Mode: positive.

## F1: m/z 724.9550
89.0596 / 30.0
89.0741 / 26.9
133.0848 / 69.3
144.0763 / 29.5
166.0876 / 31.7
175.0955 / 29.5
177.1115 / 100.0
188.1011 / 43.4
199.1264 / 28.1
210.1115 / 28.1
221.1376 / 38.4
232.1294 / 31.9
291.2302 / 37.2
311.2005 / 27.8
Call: Fragments with one fitting formula: 144.0763 C5H10N3O2+, 89.0596 C4H9O2+. Often a marker: 89.0596 (polyethylene glycol unit); isomers are possible. No formula scored well. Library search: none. Eluted at 422 s.

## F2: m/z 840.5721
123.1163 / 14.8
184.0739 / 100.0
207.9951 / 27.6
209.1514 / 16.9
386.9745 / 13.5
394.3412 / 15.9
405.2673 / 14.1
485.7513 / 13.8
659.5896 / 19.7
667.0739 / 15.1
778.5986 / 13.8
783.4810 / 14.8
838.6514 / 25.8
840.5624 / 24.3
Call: Best ion formula, uncertain: C46H83NO10P+. Class: Glycerophospholipids. Confidence 0.63. Eluted at 499 s.

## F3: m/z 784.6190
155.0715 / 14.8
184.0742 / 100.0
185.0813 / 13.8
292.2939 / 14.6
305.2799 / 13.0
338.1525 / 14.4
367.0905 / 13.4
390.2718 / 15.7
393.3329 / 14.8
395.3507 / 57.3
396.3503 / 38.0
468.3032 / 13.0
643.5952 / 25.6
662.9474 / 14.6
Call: Best ion formula, uncertain: C45H87NO7P+. Confidence 0.58. Eluted at 512 s.

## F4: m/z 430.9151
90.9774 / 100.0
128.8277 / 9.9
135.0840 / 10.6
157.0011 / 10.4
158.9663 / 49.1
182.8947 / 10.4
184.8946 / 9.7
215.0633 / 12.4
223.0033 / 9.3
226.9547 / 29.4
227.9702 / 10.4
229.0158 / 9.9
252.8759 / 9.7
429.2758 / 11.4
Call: Reads as inorganic or metal-containing ion. Confidence 0.80. Eluted at 791 s.

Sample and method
Organism or sample type: Mus musculus
Mass spectrometer: maXis
Study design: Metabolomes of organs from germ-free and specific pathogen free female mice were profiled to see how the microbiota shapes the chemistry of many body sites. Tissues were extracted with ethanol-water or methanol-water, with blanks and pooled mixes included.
Genotype: specific pathogen free
Method: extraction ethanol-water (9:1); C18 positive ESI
Sex: female
Health: healthy
Extract: ethanol-water (9:1)
Project: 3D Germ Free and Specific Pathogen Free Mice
Keywords: mouse
